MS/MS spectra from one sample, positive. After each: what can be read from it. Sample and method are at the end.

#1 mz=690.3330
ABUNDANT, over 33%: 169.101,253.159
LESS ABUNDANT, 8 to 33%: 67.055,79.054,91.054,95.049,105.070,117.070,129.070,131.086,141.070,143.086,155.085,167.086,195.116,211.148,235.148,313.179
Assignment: Likely formula C32H48O15 ([M+NH4]+, ion C32H52NO15+). tR 5.3 min.
Peak assignments: 313.179 C20H25O3+; 253.159 C18H21O+; 235.148 C18H19+; 211.148 C16H19+; 195.116 C15H15+; 169.101 C13H13+; 167.086 C13H11+; 155.085 C12H11+; 143.086 C11H11+; 141.070 C11H9+; 131.086 C10H11+; 129.070 C10H9+; 117.070 C9H9+; 105.070 C8H9+; 95.049 C6H7O+; 91.054 C7H7+; 79.054 C6H7+; 67.055 C5H7+

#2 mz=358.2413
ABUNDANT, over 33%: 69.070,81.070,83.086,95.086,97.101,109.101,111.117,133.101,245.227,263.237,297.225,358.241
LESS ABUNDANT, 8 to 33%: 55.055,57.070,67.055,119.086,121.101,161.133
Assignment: Tentative formulas, best first: C19H36NO3S+ (100% of fragment height). The first would be C19H35NO3S as [M+H]+. Assuming C19H36NO3S+: assigned ions: 297.225 C18H33OS+, 263.237 C18H31O+, 245.227 C18H29+, 161.133 C12H17+, 133.101 C10H13+, 121.101 C9H13+, 119.086 C9H11+, 111.117 C8H15+, 109.101 C8H13+, 97.101 C7H13+, 95.086 C7H11+, 83.086 C6H11+, 81.070 C6H9+, 69.070 C5H9+, 67.055 C5H7+, 57.070 C4H9+, 55.055 C4H7+. tR 5.3 min.

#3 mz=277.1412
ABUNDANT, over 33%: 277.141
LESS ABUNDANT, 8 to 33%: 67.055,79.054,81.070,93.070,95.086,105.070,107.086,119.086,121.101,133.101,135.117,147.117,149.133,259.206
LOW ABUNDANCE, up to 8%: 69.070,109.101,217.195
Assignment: Likely formula C14H22O4 ([M+Na]+, ion C14H22NaO4+). tR 5.3 min.
Peak assignments: 277.141 precursor; 149.133 C11H17+; 147.117 C11H15+; 135.117 C10H15+; 133.101 C10H13+; 121.101 C9H13+; 119.086 C9H11+; 109.101 C8H13+; 107.086 C8H11+; 105.070 C8H9+; 95.086 C7H11+; 93.070 C7H9+; 81.070 C6H9+; 79.054 C6H7+; 69.070 C5H9+; 67.055 C5H7+

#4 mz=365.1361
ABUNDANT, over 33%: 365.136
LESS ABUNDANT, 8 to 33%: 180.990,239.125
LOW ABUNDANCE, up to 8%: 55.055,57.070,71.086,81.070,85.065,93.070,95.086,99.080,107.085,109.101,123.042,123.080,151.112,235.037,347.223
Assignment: Tentative composition C20H22NaO5+. Another ion of the same compound would help confirm this. tR 5.3 min.
Peak assignments: 365.136 precursor; 235.037 C13H8NaO3+; 151.112 C10H15O+; 123.080 C8H11O+; 123.042 C5H8NaO2+; 109.101 C8H13+; 107.085 C8H11+; 99.080 C6H11O+; 95.086 C7H11+; 93.070 C7H9+; 85.065 C5H9O+; 81.070 C6H9+; 71.086 C5H11+; 57.070 C4H9+; 55.055 C4H7+

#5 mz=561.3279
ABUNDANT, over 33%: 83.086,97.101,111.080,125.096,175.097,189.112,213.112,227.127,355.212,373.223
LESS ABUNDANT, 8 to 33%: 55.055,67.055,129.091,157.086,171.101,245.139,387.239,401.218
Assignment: Tentative composition C28H49O11+. tR 5.3 min.
Peak assignments: 401.218 C20H33O8+; 373.223 C19H33O7+; 355.212 C19H31O6+; 245.139 C12H21O5+; 227.127 C12H19O4+; 213.112 C11H17O4+; 189.112 C9H17O4+; 175.097 C8H15O4+; 171.101 C9H15O3+; 157.086 C8H13O3+; 129.091 C7H13O2+; 125.096 C8H13O+; 111.080 C7H11O+; 97.101 C7H13+; 83.086 C6H11+; 67.055 C5H7+; 55.055 C4H7+

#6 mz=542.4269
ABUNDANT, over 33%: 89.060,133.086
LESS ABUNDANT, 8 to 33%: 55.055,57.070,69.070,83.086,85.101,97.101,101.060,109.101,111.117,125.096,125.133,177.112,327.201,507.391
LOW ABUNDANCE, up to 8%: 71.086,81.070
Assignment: Likely formula C27H56O9 ([M+NH4]+, ion C27H60NO9+). Likely class: Organooxygen compounds. tR 5.3 min.
Ranked candidates for C27H56O9 [M+NH4]+: CCCCCCCCCCCC(O)COCCOCCOCCOCCOCCOCCOCCO (in silico) (9%); CCCCCCCCCCCCOCOCCOCCOCCOCCOCCOCCOCCO (5%); not listed (86%)
Peak assignments: 327.201 C14H31O8+; 177.112 C8H17O4+; 133.086 C6H13O3+; 125.133 C9H17+; 125.096 C8H13O+; 111.117 C8H15+; 109.101 C8H13+; 101.060 C5H9O2+; 97.101 C7H13+; 89.060 C4H9O2+; 85.101 C6H13+; 83.086 C6H11+; 81.070 C6H9+; 71.086 C5H11+; 69.070 C5H9+; 57.070 C4H9+; 55.055 C4H7+

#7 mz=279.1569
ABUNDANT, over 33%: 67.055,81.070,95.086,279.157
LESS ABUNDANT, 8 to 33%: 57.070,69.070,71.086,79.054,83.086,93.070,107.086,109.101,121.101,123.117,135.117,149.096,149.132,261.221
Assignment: Tentative composition C14H24NaO4+. tR 5.3 min.
Peak assignments: 279.157 precursor; 149.132 C11H17+; 149.096 C10H13O+; 135.117 C10H15+; 123.117 C9H15+; 121.101 C9H13+; 109.101 C8H13+; 107.086 C8H11+; 95.086 C7H11+; 93.070 C7H9+; 83.086 C6H11+; 81.070 C6H9+; 79.054 C6H7+; 71.086 C5H11+; 69.070 C5H9+; 67.055 C5H7+; 57.070 C4H9+

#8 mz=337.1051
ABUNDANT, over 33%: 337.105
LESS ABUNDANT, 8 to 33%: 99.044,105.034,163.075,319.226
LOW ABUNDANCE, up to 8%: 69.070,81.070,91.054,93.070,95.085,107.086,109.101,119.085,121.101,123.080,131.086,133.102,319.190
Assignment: Tentative composition C15H22KO6+. tR 5.3 min.
Peak assignments: 337.105 precursor; 163.075 C10H11O2+; 133.102 C10H13+; 131.086 C10H11+; 123.080 C8H11O+; 121.101 C9H13+; 119.085 C9H11+; 109.101 C8H13+; 107.086 C8H11+; 105.034 C7H5O+; 99.044 C5H7O2+; 95.085 C7H11+; 93.070 C7H9+; 91.054 C7H7+; 81.070 C6H9+; 69.070 C5H9+

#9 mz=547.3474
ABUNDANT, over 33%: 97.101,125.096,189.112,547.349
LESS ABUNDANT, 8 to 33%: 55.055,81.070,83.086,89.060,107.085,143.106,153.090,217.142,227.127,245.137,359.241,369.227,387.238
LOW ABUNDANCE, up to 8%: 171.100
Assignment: Tentative composition C28H51O10+. tR 5.4 min.
Peak assignments: 547.349 precursor; 387.238 C20H35O7+; 369.227 C20H33O6+; 245.137 C12H21O5+; 227.127 C12H19O4+; 189.112 C9H17O4+; 153.090 C9H13O2+; 143.106 C8H15O2+; 125.096 C8H13O+; 107.085 C8H11+; 97.101 C7H13+; 89.060 C4H9O2+; 83.086 C6H11+; 81.070 C6H9+; 55.055 C4H7+

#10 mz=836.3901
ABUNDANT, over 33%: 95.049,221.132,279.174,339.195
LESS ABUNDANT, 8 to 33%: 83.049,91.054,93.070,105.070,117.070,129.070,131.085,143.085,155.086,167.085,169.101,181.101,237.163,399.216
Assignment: By mass alone: 169.101 C13H13+, 155.086 C12H11+, 143.085 C11H11+, 131.085 C10H11+, 129.070 C10H9+, 117.070 C9H9+, 105.070 C8H9+, 95.049 C6H7O+, 93.070 C7H9+, 91.054 C7H7+, 83.049 C5H7O+. tR 5.4 min.

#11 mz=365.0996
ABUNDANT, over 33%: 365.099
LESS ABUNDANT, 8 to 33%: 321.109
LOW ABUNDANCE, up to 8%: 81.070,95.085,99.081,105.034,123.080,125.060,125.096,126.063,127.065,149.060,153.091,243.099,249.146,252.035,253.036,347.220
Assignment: Likely formula C19H18O6 ([M+Na]+, ion C19H18NaO6+). tR 5.4 min.
Peak assignments: 365.099 precursor; 321.109 C18H18NaO4+ (loss of CO2); 153.091 C9H13O2+; 149.060 C9H9O2+; 125.096 C8H13O+; 125.060 C7H9O2+; 123.080 C8H11O+; 105.034 C7H5O+; 99.081 C6H11O+; 95.085 C7H11+; 81.070 C6H9+

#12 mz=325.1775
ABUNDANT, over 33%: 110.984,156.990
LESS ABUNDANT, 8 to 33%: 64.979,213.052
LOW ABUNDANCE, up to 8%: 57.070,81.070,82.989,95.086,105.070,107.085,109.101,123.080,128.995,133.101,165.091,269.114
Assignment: Tentative composition C19H26NaO3+. Another ion of the same compound would help confirm this. tR 5.4 min.
Peak assignments: 213.052 C11H10NaO3+; 165.091 C10H13O2+; 57.070 C4H9+

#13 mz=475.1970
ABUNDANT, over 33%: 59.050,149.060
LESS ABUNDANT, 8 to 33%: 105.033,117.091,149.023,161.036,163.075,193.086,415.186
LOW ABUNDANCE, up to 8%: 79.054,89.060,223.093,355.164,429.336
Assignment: Likely formula C25H30O9 ([M+H]+, ion C25H31O9+). A better scan would help confirm this. tR 5.5 min.
Ranked candidates for C25H30O9 [M+H]+: O=C(OCCOCCOCCOCCOCCOC(=O)c1ccccc1)C(=O)c1ccccc1 (10%); not listed (90%)
Peak assignments: 193.086 C11H13O3+; 163.075 C10H11O2+; 149.060 C9H9O2+; 149.023 C8H5O3+; 117.091 C6H13O2+; 105.033 C7H5O+; 79.054 C6H7+; 59.050 C3H7O+

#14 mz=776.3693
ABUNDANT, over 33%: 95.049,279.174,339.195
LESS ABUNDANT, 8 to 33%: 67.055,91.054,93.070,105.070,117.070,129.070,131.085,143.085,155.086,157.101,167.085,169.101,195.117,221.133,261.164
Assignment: Likely formula C36H54O17 ([M+NH4]+, ion C36H58NO17+). tR 5.5 min.
Peak assignments: 339.195 C22H27O3+; 279.174 C20H23O+; 261.164 C20H21+; 221.133 C17H17+; 195.117 C15H15+; 169.101 C13H13+; 167.085 C13H11+; 157.101 C12H13+; 155.086 C12H11+; 143.085 C11H11+; 131.085 C10H11+; 129.070 C10H9+; 117.070 C9H9+; 105.070 C8H9+; 95.049 C6H7O+; 93.070 C7H9+; 91.054 C7H7+; 67.055 C5H7+

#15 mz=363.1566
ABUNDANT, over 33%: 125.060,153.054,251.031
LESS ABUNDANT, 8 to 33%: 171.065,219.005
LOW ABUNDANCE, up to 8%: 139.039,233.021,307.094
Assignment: Likely formula C16H27O7P ([M+H]+, ion C16H28O7P+). tR 5.5 min.
Peak assignments: 307.094 C12H20O7P+ (loss of C4H8); 251.031 C8H12O7P+; 219.005 C7H8O6P+; 171.065 C8H11O4+; 153.054 C8H9O3+; 139.039 C7H7O3+; 125.060 C7H9O2+

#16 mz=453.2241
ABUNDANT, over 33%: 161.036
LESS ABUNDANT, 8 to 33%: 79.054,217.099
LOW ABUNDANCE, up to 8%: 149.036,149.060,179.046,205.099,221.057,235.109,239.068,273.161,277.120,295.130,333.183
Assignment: Tentative composition C25H34NaO6+. Another ion of the same compound would help confirm this. tR 5.5 min.
Peak assignments: 239.068 C13H12NaO3+; 179.046 C11H8NaO+; 79.054 C6H7+

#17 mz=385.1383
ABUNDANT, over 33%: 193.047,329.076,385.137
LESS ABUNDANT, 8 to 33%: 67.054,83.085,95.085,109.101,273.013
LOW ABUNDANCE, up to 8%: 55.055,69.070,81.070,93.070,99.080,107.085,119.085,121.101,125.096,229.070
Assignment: Likely formula C16H27O7P ([M+Na]+, ion C16H27NaO7P+). Likely class: Organic phosphoric acids and derivatives. tR 5.5 min.
Ranked candidates for C16H27O7P [M+Na]+: CCCCOP(=O)(OCCCC)Oc1cc(OC)c(O)c(OC)c1 (in silico) (12%); CCCCOP(=O)(OCCCC)Oc1cc(O)c(OC)c(OC)c1 (in silico) (4%); not listed (84%)
Peak assignments: 385.137 precursor; 329.076 C12H19NaO7P+ (loss of C4H8); 273.013 C8H11NaO7P+; 193.047 C8H10NaO4+; 125.096 C8H13O+; 121.101 C9H13+; 119.085 C9H11+; 109.101 C8H13+; 107.085 C8H11+; 99.080 C6H11O+; 95.085 C7H11+; 93.070 C7H9+; 83.085 C6H11+; 81.070 C6H9+; 69.070 C5H9+; 67.054 C5H7+; 55.055 C4H7+

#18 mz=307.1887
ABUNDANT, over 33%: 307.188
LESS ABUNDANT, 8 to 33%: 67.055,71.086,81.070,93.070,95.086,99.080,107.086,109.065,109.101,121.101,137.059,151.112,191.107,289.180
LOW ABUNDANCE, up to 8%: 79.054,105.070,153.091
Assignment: By mass alone: 153.091 C9H13O2+, 151.112 C10H15O+, 121.101 C9H13+, 109.101 C8H13+, 109.065 C7H9O+, 107.086 C8H11+, 105.070 C8H9+, 99.080 C6H11O+, 95.086 C7H11+, 93.070 C7H9+, 81.070 C6H9+, 79.054 C6H7+, 71.086 C5H11+, 67.055 C5H7+. tR 5.5 min.

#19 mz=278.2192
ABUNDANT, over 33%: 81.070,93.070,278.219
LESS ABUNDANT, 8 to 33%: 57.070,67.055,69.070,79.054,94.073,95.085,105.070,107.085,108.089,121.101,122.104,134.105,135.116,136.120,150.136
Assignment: Ion formula C18H29O2+; adduct and structure open. The selected precursor is its M+1 isotope peak. tR 5.6 min.

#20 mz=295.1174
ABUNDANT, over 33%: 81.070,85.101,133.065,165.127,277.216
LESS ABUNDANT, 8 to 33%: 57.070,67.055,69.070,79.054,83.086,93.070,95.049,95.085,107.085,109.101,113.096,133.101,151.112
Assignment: Ion formula C15H19O6+; adduct and structure open. tR 5.6 min.
Peak assignments: 165.127 C11H17O+; 151.112 C10H15O+; 133.101 C10H13+; 133.065 C9H9O+; 113.096 C7H13O+; 109.101 C8H13+; 107.085 C8H11+; 95.085 C7H11+; 95.049 C6H7O+; 93.070 C7H9+; 85.101 C6H13+; 83.086 C6H11+; 81.070 C6H9+; 79.054 C6H7+; 69.070 C5H9+; 67.055 C5H7+; 57.070 C4H9+

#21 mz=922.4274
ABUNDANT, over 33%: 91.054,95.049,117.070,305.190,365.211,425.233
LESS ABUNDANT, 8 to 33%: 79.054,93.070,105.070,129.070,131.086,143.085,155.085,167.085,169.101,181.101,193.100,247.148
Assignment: By mass alone: 169.101 C13H13+, 155.085 C12H11+, 143.085 C11H11+, 131.086 C10H11+, 129.070 C10H9+, 117.070 C9H9+, 105.070 C8H9+, 95.049 C6H7O+, 93.070 C7H9+, 91.054 C7H7+, 79.054 C6H7+. tR 5.6 min.

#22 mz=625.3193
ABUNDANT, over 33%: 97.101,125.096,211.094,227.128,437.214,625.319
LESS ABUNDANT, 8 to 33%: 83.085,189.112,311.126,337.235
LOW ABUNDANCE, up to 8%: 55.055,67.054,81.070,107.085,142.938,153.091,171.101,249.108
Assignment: Tentative composition C30H50NaO12+. tR 5.6 min.
Peak assignments: 625.319 precursor; 437.214 C21H34NaO8+; 337.235 C18H34NaO4+; 227.128 C12H19O4+; 211.094 C9H16NaO4+; 189.112 C9H17O4+; 171.101 C9H15O3+; 125.096 C8H13O+; 107.085 C8H11+; 97.101 C7H13+; 83.085 C6H11+; 67.054 C5H7+; 55.055 C4H7+

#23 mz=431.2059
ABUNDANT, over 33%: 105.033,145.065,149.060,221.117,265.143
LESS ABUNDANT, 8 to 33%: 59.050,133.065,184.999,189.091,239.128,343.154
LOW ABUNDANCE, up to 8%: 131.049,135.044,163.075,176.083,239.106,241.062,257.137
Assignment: Tentative composition C24H31O7+. Another ion of the same compound would help confirm this. tR 5.6 min.
Peak assignments: 343.154 C20H23O5+ (loss of C4H8O2); 265.143 C15H21O4+; 257.137 C13H21O5+; 239.128 C13H19O4+; 239.106 C16H15O2+; 221.117 C13H17O3+; 189.091 C12H13O2+; 163.075 C10H11O2+; 149.060 C9H9O2+; 145.065 C10H9O+; 133.065 C9H9O+; 105.033 C7H5O+; 59.050 C3H7O+

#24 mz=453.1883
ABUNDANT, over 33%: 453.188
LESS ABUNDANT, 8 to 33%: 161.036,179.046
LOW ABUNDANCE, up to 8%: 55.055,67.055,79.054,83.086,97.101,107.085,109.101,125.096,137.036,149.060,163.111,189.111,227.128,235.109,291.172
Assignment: Likely formula C24H30O7 ([M+Na]+, ion C24H30NaO7+). Another ion of the same compound would help confirm this. tR 5.6 min.
Peak assignments: 453.188 precursor; 291.172 C19H24NaO+; 235.109 C15H16NaO+; 227.128 C12H19O4+; 189.111 C9H17O4+; 179.046 C11H8NaO+; 163.111 C11H15O+; 149.060 C9H9O2+; 125.096 C8H13O+; 109.101 C8H13+; 107.085 C8H11+; 97.101 C7H13+; 83.086 C6H11+; 79.054 C6H7+; 67.055 C5H7+; 55.055 C4H7+

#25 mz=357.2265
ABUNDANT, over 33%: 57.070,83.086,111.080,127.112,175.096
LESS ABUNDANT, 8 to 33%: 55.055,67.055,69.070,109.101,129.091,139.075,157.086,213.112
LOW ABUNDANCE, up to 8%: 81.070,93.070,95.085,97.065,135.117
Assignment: Tentative composition C19H33O6+. tR 5.7 min.
Peak assignments: 213.112 C11H17O4+; 175.096 C8H15O4+; 157.086 C8H13O3+; 139.075 C8H11O2+; 129.091 C7H13O2+; 127.112 C8H15O+; 111.080 C7H11O+; 109.101 C8H13+; 95.085 C7H11+; 93.070 C7H9+; 83.086 C6H11+; 69.070 C5H9+; 67.055 C5H7+; 57.070 C4H9+; 55.055 C4H7+

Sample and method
Instrument: Q Exactive
Run type: blank
Method: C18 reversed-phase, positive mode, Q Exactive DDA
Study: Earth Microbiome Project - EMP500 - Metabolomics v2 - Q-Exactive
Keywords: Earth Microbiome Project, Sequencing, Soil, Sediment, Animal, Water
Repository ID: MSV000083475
